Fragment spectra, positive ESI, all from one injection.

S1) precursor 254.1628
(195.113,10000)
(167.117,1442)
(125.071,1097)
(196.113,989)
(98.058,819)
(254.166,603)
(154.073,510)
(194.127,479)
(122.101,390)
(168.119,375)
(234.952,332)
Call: Ion formula probably C11H20N5O2+. A better scan would help confirm this. Retention 39 s.
Structure candidates for C11H19N5O2 [M+H]+, most likely first: Verpacamide A, NC(N)=NCCCC1NC(=O)C2CCCN2C1=O 0.30; none of these 0.70
Peak formulas, by exact mass: m/z 125.071 C6H9N2O+; m/z 154.073 C5H8N5O+; m/z 167.117 C9H15N2O+ loss of C2H5N3O; m/z 194.127 C10H16N3O+ loss of CH4N2O; m/z 195.113 C10H15N2O2+ loss of CH5N3

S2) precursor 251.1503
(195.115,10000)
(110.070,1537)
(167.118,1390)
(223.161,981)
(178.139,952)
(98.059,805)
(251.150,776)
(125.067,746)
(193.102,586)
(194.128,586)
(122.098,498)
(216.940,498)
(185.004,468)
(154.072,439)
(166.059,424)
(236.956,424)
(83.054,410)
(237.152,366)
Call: Ion C12H19N4O2+, likely [M+H]+ of C12H18N4O2; structure open. Class: Carboxylic acids and derivatives. A better scan would help confirm this. Retention 40 s.
Structure candidates for C12H18N4O2 [M+H]+, most likely first: Cyclo(histidyl-leucyl), CC(C)CC1NC(=O)C(Cc2cnc[nH]2)NC1=O 0.30; none of these 0.70
Peak formulas, by exact mass: m/z 98.059 C5H8NO+; m/z 110.070 C5H8N3+; m/z 122.098 C8H12N+; m/z 166.059 C7H8N3O2+ loss of C5H11N; m/z 167.118 C9H15N2O+ loss of C3H4N2O; m/z 194.128 C10H16N3O+ loss of C2H3NO; m/z 195.115 C10H15N2O2+ loss of C2H4N2; m/z 251.150 C12H19N4O2+ precursor

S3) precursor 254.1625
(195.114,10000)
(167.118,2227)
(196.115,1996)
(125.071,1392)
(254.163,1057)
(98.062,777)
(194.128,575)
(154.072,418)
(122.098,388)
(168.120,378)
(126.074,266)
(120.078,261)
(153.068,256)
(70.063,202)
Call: [M+H]+ of C11H19N5O2; a weak lead is Verpacamide A, NC(N)=NCCCC1NC(=O)C2CCCN2C1=O or something close to it. Class: Carboxylic acids and derivatives. Retention 42 s.
Structure candidates for C11H19N5O2 [M+H]+, most likely first: Verpacamide A, NC(N)=NCCCC1NC(=O)C2CCCN2C1=O 0.67; none of these 0.33
Peak formulas, by exact mass: m/z 98.062 C5H8NO+; m/z 125.071 C6H9N2O+; m/z 154.072 C5H8N5O+; m/z 167.118 C9H15N2O+ loss of C2H5N3O; m/z 194.128 C10H16N3O+ loss of CH4N2O; m/z 195.114 C10H15N2O2+ loss of CH5N3; m/z 254.163 C11H20N5O2+ precursor

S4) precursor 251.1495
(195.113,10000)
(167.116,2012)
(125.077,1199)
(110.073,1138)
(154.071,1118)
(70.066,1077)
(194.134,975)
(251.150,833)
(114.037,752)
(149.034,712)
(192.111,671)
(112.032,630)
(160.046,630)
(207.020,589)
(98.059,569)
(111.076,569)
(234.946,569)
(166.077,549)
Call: Ion C12H19N4O2+, likely [M+H]+ of C12H18N4O2; structure open. A better scan would help confirm this. Retention 42 s.
Structure candidates for C12H18N4O2 [M+H]+, most likely first: Cyclo(histidyl-leucyl), CC(C)CC1NC(=O)C(Cc2cnc[nH]2)NC1=O 0.30; none of these 0.70
Peak formulas, by exact mass: m/z 70.066 C4H8N+; m/z 98.059 C5H8NO+; m/z 149.034 C7H5N2O2+; m/z 167.116 C9H15N2O+ loss of C3H4N2O; m/z 192.111 C10H14N3O+ loss of C2H5NO; m/z 195.113 C10H15N2O2+ loss of C2H4N2; m/z 251.150 C12H19N4O2+ precursor

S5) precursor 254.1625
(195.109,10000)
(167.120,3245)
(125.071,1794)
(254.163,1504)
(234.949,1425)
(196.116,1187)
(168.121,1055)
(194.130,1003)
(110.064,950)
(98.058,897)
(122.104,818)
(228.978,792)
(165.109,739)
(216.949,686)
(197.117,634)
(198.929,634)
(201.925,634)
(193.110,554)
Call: Ion formula probably C11H20N5O2+. A better scan would help confirm this. Retention 48 s.
Structure candidates for C11H19N5O2 [M+H]+, most likely first: Verpacamide A, NC(N)=NCCCC1NC(=O)C2CCCN2C1=O 0.21; none of these 0.79
Peak formulas, by exact mass: m/z 125.071 C6H9N2O+; m/z 167.120 C9H15N2O+ loss of C2H5N3O; m/z 194.130 C10H16N3O+ loss of CH4N2O; m/z 254.163 C11H20N5O2+ precursor

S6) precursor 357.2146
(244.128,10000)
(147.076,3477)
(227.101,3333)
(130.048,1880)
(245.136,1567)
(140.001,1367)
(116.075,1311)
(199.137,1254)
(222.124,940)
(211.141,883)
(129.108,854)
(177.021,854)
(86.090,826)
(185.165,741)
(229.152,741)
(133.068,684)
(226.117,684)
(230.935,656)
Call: [M+H]+ of C16H28N4O5; a weak lead is Ile-Pro-Gln, CCC(C)C(N)C(=O)N1CCCC1C(=O)NC(CCC(N)=O)C(=O)O or something close to it. Retention 95 s.
Structure candidates for C16H28N4O5 [M+H]+, most likely first: Ile-Pro-Gln, CCC(C)C(N)C(=O)N1CCCC1C(=O)NC(CCC(N)=O)C(=O)O 0.25; Leu-Pro-Gln, CC(C)CC(N)C(=O)N1CCCC1C(=O)NC(CCC(N)=O)C(=O)O 0.15; none of these 0.60
Peak formulas, by exact mass: m/z 147.076 C5H11N2O3+; m/z 185.165 C10H21N2O+; m/z 211.141 C6H19N4O4+; m/z 222.124 C11H16N3O2+; m/z 226.117 C10H16N3O3+; m/z 227.101 C10H15N2O4+; m/z 244.128 C10H18N3O4+; m/z 245.136 C12H21O5+

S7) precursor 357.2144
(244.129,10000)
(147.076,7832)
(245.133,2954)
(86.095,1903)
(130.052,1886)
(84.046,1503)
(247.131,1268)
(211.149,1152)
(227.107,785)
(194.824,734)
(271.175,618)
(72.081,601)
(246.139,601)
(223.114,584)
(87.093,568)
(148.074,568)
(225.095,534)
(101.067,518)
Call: [M+H]+ of C16H28N4O5; a weak lead is Ile-Pro-Gln, CCC(C)C(N)C(=O)N1CCCC1C(=O)NC(CCC(N)=O)C(=O)O or something close to it. Retention 99 s.
Structure candidates for C16H28N4O5 [M+H]+, most likely first: Ile-Pro-Gln, CCC(C)C(N)C(=O)N1CCCC1C(=O)NC(CCC(N)=O)C(=O)O 0.38; Leu-Pro-Gln, CC(C)CC(N)C(=O)N1CCCC1C(=O)NC(CCC(N)=O)C(=O)O 0.20; none of these 0.42
Peak formulas, by exact mass: m/z 72.081 C4H10N+; m/z 84.046 C4H6NO+; m/z 86.095 C5H12N+; m/z 87.093 C4H11N2+; m/z 147.076 C5H11N2O3+; m/z 244.129 C10H18N3O4+; m/z 271.175 C12H23N4O3+ loss of C4H6O2

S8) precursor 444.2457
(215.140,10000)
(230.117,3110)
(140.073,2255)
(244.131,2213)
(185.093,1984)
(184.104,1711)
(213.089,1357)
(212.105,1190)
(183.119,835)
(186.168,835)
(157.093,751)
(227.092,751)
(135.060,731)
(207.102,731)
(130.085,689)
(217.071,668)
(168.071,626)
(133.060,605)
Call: Ion C19H34N5O7+, likely [M+H]+ of C19H33N5O7; structure open. A better scan would help confirm this. Retention 99 s.
Peak formulas, by exact mass: m/z 133.060 C4H9N2O3+; m/z 185.093 C8H13N2O3+; m/z 207.102 C12H15O3+; m/z 215.140 C10H19N2O3+; m/z 230.117 C14H16NO2+

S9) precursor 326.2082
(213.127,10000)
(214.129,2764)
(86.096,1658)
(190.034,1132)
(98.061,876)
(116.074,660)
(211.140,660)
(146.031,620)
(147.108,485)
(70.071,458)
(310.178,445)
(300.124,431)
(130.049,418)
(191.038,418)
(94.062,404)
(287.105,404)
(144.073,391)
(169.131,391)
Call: Ion formula probably C16H28N3O4+. Retention 101 s.
Structure candidates for C16H27N3O4 [M+H]+, most likely first: Ile-Pro-Pro, CCC(C)C(N)C(=O)N1CCCC1C(=O)N1CCCC1C(=O)O 0.38; Leu-Pro-Pro, CC(C)CC(N)C(=O)N1CCCC1C(=O)N1CCCC1C(=O)O 0.07; none of these 0.55
Peak formulas, by exact mass: m/z 86.096 C5H12N+; m/z 98.061 C5H8NO+; m/z 130.049 C5H8NO3+; m/z 213.127 C15H17O+; m/z 310.178 C15H24N3O4+ loss of CH4

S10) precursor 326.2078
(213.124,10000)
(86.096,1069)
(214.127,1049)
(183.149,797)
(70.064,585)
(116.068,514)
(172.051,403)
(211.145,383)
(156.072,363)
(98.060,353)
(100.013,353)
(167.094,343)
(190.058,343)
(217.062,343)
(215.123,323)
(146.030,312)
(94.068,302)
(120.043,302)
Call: [M+H]+ of C16H27N3O4; a weak lead is Ile-Pro-Pro, CCC(C)C(N)C(=O)N1CCCC1C(=O)N1CCCC1C(=O)O or something close to it. Retention 103 s.
Structure candidates for C16H27N3O4 [M+H]+, most likely first: Ile-Pro-Pro, CCC(C)C(N)C(=O)N1CCCC1C(=O)N1CCCC1C(=O)O 0.34; Leu-Pro-Pro, CC(C)CC(N)C(=O)N1CCCC1C(=O)N1CCCC1C(=O)O 0.30; none of these 0.36
Peak formulas, by exact mass: m/z 70.064 C4H8N+; m/z 86.096 C5H12N+; m/z 172.051 C9H6N3O+; m/z 183.149 C10H19N2O+; m/z 213.124 C10H17N2O3+

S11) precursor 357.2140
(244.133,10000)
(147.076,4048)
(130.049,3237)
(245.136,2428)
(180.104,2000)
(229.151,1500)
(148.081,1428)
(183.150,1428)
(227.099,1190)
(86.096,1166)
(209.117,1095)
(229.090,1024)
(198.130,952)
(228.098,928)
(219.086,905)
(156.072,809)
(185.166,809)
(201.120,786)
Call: Ion C16H29N4O5+, likely [M+H]+ of C16H28N4O5; structure open. A better scan would help confirm this. Retention 105 s.
Structure candidates for C16H28N4O5 [M+H]+, most likely first: Ile-Pro-Gln, CCC(C)C(N)C(=O)N1CCCC1C(=O)NC(CCC(N)=O)C(=O)O 0.11; Leu-Pro-Gln, CC(C)CC(N)C(=O)N1CCCC1C(=O)NC(CCC(N)=O)C(=O)O 0.07; none of these 0.82
Peak formulas, by exact mass: m/z 86.096 C5H12N+; m/z 130.049 C5H8NO3+; m/z 147.076 C5H11N2O3+; m/z 183.150 C10H19N2O+; m/z 185.166 C10H21N2O+; m/z 198.130 C14H16N+; m/z 209.117 C12H17O3+; m/z 228.098 C9H14N3O4+; m/z 244.133 C15H18NO2+

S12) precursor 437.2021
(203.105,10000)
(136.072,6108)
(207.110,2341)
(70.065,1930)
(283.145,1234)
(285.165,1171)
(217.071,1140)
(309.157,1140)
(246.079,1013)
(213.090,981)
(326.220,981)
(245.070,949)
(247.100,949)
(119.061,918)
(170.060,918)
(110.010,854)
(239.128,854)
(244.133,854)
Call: Ion C20H29N4O7+, likely [M+H]+ of C20H28N4O7; structure open. A better scan would help confirm this. Retention 106 s.
Structure candidates for C20H28N4O7 [M+H]+, most likely first: CC(NC(=O)C(N)Cc1ccc(O)cc1)C(=O)N1CCCC1C(=O)NC(CO)C(=O)O (in silico) 0.08; CC(N)C(=O)NC(Cc1ccc(O)cc1)C(=O)N1CCCC1C(=O)NC(CO)C(=O)O (in silico) 0.05; none of these 0.87
Peak formulas, by exact mass: m/z 70.065 C4H8N+; m/z 119.061 C7H7N2+; m/z 136.072 C3H10N3O3+; m/z 170.060 C11H8NO+; m/z 207.110 C6H15N4O4+; m/z 213.090 C14H13O2+; m/z 244.133 C15H18NO2+; m/z 246.079 C13H12NO4+; m/z 283.145 C17H19N2O2+

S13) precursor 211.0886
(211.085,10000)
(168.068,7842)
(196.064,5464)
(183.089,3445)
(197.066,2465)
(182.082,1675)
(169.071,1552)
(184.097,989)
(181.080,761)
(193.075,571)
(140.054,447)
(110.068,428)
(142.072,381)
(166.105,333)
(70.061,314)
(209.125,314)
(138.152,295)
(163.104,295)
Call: Likely Pyocyanin, C[n+]1c2ccccc2nc2c([O-])cccc21 (C13H10N2O, [M+H]+). Retention 107 s.
Structure candidates for C13H10N2O [M+H]+, most likely first: Pyocyanin, C[n+]1c2ccccc2nc2c([O-])cccc21 0.88; none of these 0.12
Peak formulas, by exact mass: m/z 193.075 C13H9N2+ loss of H2O; m/z 211.085 C13H11N2O+ precursor

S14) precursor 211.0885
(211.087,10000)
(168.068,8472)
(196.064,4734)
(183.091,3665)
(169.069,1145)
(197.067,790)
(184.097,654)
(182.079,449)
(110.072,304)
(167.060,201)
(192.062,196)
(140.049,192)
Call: Likely Pyocyanin, C[n+]1c2ccccc2nc2c([O-])cccc21 (C13H10N2O, [M+H]+). Class: Diazanaphthalenes. Retention 110 s.
Structure candidates for C13H10N2O [M+H]+, most likely first: Pyocyanin, C[n+]1c2ccccc2nc2c([O-])cccc21 0.89; none of these 0.11
Peak formulas, by exact mass: m/z 183.091 C12H11N2+ loss of CO; m/z 211.087 C13H11N2O+ precursor

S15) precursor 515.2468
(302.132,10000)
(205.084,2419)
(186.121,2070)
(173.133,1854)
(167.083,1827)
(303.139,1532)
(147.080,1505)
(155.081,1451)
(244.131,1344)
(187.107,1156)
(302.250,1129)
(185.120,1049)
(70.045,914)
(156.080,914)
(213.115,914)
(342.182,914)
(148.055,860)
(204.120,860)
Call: Ion C21H35N6O9+, likely [M+H]+ of C21H34N6O9; structure open. Class: Carboxylic acids and derivatives. A better scan would help confirm this. Retention 110 s.
Structure candidates for C21H34N6O9 [M+H]+, most likely first: CC(C)C(NC(=O)C(N)CC(N)=O)C(=O)N1CCCC1C(=O)NCC(=O)NC(CCC(=O)O)C(=O)O (in silico) 0.19; none of these 0.81
Peak formulas, by exact mass: m/z 147.080 C10H11O+; m/z 155.081 C7H11N2O2+; m/z 156.080 C11H10N+; m/z 167.083 C8H11N2O2+; m/z 173.133 C13H17+; m/z 187.107 C8H15N2O3+; m/z 342.182 C19H24N3O3+

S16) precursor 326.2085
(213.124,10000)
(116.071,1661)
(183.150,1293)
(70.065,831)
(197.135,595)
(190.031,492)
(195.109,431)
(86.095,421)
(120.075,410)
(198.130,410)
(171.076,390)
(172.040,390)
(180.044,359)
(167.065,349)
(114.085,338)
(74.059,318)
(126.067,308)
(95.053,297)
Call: [M+H]+ of C16H27N3O4; a weak lead is Ile-Pro-Pro, CCC(C)C(N)C(=O)N1CCCC1C(=O)N1CCCC1C(=O)O or something close to it. Retention 112 s.
Structure candidates for C16H27N3O4 [M+H]+, most likely first: Ile-Pro-Pro, CCC(C)C(N)C(=O)N1CCCC1C(=O)N1CCCC1C(=O)O 0.34; Leu-Pro-Pro, CC(C)CC(N)C(=O)N1CCCC1C(=O)N1CCCC1C(=O)O 0.30; none of these 0.36
Peak formulas, by exact mass: m/z 70.065 C4H8N+; m/z 86.095 C5H12N+; m/z 116.071 C5H10NO2+; m/z 120.075 C3H10N3O2+; m/z 183.150 C10H19N2O+; m/z 198.130 C14H16N+; m/z 213.124 C10H17N2O3+

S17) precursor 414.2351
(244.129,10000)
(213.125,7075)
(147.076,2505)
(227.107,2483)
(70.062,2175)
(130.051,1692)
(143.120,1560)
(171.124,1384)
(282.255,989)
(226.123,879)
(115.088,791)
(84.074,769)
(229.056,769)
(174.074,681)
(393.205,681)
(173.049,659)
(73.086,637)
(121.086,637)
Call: Ion C18H32N5O6+, likely [M+H]+ of C18H31N5O6; structure open. A better scan would help confirm this. Retention 112 s.
Peak formulas, by exact mass: m/z 115.088 C5H11N2O+; m/z 121.086 C5H13O3+; m/z 130.051 C5H8NO3+; m/z 147.076 C5H11N2O3+; m/z 171.124 C7H15N4O+; m/z 213.125 C10H17N2O3+; m/z 226.123 C15H16NO+; m/z 227.107 C15H15O2+; m/z 229.056 C7H9N4O5+; m/z 244.129 C10H18N3O4+; m/z 282.255 C16H32N3O+

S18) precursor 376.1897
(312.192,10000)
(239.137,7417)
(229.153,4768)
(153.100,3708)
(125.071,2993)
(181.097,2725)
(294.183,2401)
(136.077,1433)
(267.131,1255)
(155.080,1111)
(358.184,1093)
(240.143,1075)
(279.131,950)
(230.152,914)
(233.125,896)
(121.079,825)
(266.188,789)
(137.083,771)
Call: Ion formula probably C16H30N3O5S+. Retention 114 s.
Peak formulas, by exact mass: m/z 121.079 C4H13N2S+; m/z 125.071 C6H9N2O+; m/z 153.100 C8H13N2O+; m/z 155.080 C7H11N2O2+; m/z 181.097 C9H13N2O2+; m/z 229.153 C11H21N2O3+; m/z 239.137 C12H19N2O3+; m/z 267.131 C13H19N2O4+; m/z 279.131 C14H19N2O4+ loss of C2H11NOS

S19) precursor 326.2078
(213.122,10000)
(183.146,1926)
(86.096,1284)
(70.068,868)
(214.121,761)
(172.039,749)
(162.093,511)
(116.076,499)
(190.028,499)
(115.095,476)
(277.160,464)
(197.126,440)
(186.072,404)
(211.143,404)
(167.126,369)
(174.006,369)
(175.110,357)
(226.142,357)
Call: Ion C16H28N3O4+, likely [M+H]+ of C16H27N3O4; structure open. Retention 116 s.
Structure candidates for C16H27N3O4 [M+H]+, most likely first: Ile-Pro-Pro, CCC(C)C(N)C(=O)N1CCCC1C(=O)N1CCCC1C(=O)O 0.38; Leu-Pro-Pro, CC(C)CC(N)C(=O)N1CCCC1C(=O)N1CCCC1C(=O)O 0.33; none of these 0.29
Peak formulas, by exact mass: m/z 86.096 C5H12N+; m/z 162.093 C10H12NO+; m/z 172.039 C10H6NO2+; m/z 197.126 C10H17N2O2+; m/z 211.143 C11H19N2O2+; m/z 213.122 C10H17N2O3+

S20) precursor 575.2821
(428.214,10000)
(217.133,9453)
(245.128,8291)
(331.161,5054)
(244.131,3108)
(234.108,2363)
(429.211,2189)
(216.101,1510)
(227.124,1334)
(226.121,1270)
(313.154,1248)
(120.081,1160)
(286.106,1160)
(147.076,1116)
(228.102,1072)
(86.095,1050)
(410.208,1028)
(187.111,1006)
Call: Likely NC(=O)CCC(NC(=O)C1CCCN1C(=O)C1CCCN1C(=O)C(N)Cc1ccccc1)C(=O)NC(CO)C(=O)O or a close isomer (C27H38N6O8, [M+H]+). Class: Polypeptides. Retention 117 s.
Structure candidates for C27H38N6O8 [M+H]+, most likely first: NC(=O)CCC(NC(=O)C1CCCN1C(=O)C1CCCN1C(=O)C(N)Cc1ccccc1)C(=O)NC(CO)C(=O)O 0.72; none of these 0.28
Peak formulas, by exact mass: m/z 86.095 C5H12N+; m/z 120.081 C8H10N+; m/z 147.076 C5H11N2O3+; m/z 187.111 C13H15O+; m/z 216.101 C13H14NO2+; m/z 217.133 C13H17N2O+; m/z 228.102 C14H14NO2+; m/z 234.108 C8H16N3O5+; m/z 245.128 C14H17N2O2+

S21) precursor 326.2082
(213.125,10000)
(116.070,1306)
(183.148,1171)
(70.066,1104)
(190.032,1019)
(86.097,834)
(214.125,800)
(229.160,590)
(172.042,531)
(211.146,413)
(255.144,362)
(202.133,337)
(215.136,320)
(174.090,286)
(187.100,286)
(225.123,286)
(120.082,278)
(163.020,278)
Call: [M+H]+ of C16H27N3O4; a weak lead is Ile-Pro-Pro, CCC(C)C(N)C(=O)N1CCCC1C(=O)N1CCCC1C(=O)O or something close to it. Retention 122 s.
Structure candidates for C16H27N3O4 [M+H]+, most likely first: Ile-Pro-Pro, CCC(C)C(N)C(=O)N1CCCC1C(=O)N1CCCC1C(=O)O 0.34; Leu-Pro-Pro, CC(C)CC(N)C(=O)N1CCCC1C(=O)N1CCCC1C(=O)O 0.30; none of these 0.36
Peak formulas, by exact mass: m/z 70.066 C4H8N+; m/z 86.097 C5H12N+; m/z 116.070 C5H10NO2+; m/z 183.148 C10H19N2O+; m/z 211.146 C11H19N2O2+; m/z 214.125 C14H16NO+

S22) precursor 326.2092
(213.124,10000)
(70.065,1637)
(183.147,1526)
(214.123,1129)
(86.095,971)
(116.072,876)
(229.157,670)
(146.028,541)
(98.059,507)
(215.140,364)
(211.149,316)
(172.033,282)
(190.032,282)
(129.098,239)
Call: [M+H]+ of C16H27N3O4; a weak lead is Ile-Pro-Pro, CCC(C)C(N)C(=O)N1CCCC1C(=O)N1CCCC1C(=O)O or something close to it. Retention 124 s.
Structure candidates for C16H27N3O4 [M+H]+, most likely first: Ile-Pro-Pro, CCC(C)C(N)C(=O)N1CCCC1C(=O)N1CCCC1C(=O)O 0.34; Leu-Pro-Pro, CC(C)CC(N)C(=O)N1CCCC1C(=O)N1CCCC1C(=O)O 0.30; none of these 0.36
Peak formulas, by exact mass: m/z 70.065 C4H8N+; m/z 86.095 C5H12N+; m/z 98.059 C5H8NO+; m/z 116.072 C5H10NO2+; m/z 213.124 C10H17N2O3+; m/z 214.123 C14H16NO+

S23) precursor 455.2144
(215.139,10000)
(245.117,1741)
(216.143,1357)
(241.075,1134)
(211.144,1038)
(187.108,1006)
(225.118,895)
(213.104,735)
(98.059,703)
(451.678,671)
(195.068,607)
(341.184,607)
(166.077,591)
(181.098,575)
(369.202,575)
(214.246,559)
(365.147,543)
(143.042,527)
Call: Ion C20H31N4O8+, likely [M+H]+ of C20H30N4O8; structure open. A better scan would help confirm this. Retention 124 s.
Structure candidates for C20H30N4O8 [M+H]+, most likely first: CC(C)C(NC(=O)C1CCCN1C(=O)C(CCC(=O)O)NC(=O)C1CCC(=O)N1)C(=O)O (in silico) 0.13; none of these 0.87
Peak formulas, by exact mass: m/z 98.059 C5H8NO+; m/z 181.098 C9H13N2O2+; m/z 187.108 C8H15N2O3+; m/z 211.144 C11H19N2O2+; m/z 213.104 C13H13N2O+; m/z 215.139 C10H19N2O3+; m/z 225.118 C6H17N4O5+; m/z 245.117 C15H17O3+; m/z 341.184 C15H25N4O5+; m/z 365.147 C16H21N4O6+ loss of C4H10O2

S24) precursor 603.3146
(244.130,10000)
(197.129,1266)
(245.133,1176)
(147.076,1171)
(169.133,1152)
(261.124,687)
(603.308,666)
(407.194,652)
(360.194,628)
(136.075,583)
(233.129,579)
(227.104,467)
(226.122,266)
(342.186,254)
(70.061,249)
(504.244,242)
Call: Likely CC(C)C(N)C(=O)N1CCCC1C(=O)NC(Cc1ccc(O)cc1)C(=O)N1CCCC1C(=O)NC(CCC(N)=O)C(=O)O or a close isomer (C29H42N6O8, [M+H]+). Retention 127 s.
Structure candidates for C29H42N6O8 [M+H]+, most likely first: CC(C)C(N)C(=O)N1CCCC1C(=O)NC(Cc1ccc(O)cc1)C(=O)N1CCCC1C(=O)NC(CCC(N)=O)C(=O)O 0.77; none of these 0.23
Peak formulas, by exact mass: m/z 136.075 C8H10NO+; m/z 147.076 C5H11N2O3+; m/z 169.133 C9H17N2O+; m/z 197.129 C10H17N2O2+; m/z 233.129 C13H17N2O2+; m/z 244.130 C10H18N3O4+; m/z 261.124 C14H17N2O3+; m/z 603.308 C29H43N6O8+ precursor

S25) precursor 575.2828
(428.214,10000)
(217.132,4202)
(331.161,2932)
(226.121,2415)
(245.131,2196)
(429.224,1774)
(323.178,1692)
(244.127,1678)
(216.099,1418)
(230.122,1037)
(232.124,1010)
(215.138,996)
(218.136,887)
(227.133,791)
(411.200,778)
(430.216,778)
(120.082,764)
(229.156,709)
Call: [M+H]+ of C27H38N6O8; a weak lead is NC(=O)CCC(NC(=O)C1CCCN1C(=O)C1CCCN1C(=O)C(N)Cc1ccccc1)C(=O)NC(CO)C(=O)O or something close to it. A better scan would help confirm this. Retention 127 s.
Structure candidates for C27H38N6O8 [M+H]+, most likely first: NC(=O)CCC(NC(=O)C1CCCN1C(=O)C1CCCN1C(=O)C(N)Cc1ccccc1)C(=O)NC(CO)C(=O)O 0.61; none of these 0.39
Peak formulas, by exact mass: m/z 120.082 C8H10N+; m/z 215.138 C10H19N2O3+; m/z 226.121 C15H16NO+; m/z 227.133 C6H19N4O5+; m/z 229.156 C11H21N2O3+; m/z 429.224 C21H29N6O4+

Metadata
Species: Pseudomonas aeruginosa
Mass spectrometer: microTOF LC
Extract: ethyl acetate/methanol
Strain: PA14
Genotype: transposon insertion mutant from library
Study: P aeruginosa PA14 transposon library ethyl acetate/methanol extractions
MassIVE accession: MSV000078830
